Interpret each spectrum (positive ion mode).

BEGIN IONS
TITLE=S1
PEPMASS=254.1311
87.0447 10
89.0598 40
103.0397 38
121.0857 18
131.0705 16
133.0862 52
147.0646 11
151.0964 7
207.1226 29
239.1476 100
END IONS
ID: No confident match or formula. Eluted at 127 s.

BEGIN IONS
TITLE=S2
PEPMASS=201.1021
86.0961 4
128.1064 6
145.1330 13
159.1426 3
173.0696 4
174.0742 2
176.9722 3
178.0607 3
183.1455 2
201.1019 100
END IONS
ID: Best ion formula, uncertain: C12H13N2O+. Possibly formed in the source. Eluted at 132 s.

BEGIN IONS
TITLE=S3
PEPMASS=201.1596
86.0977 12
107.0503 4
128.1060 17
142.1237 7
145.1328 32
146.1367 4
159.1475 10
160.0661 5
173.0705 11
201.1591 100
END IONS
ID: Likely formula C10H20N2O2 ([M+H]+, ion C10H21N2O2+). Eluted at 133 s.

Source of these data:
Organism: Homo sapiens
Mass spectrometer: maXis
Study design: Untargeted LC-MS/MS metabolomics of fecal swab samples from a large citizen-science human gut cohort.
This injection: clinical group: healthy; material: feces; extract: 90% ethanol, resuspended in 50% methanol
Dataset: AmericanGut3K dataset
Tags: Fecal
Accession: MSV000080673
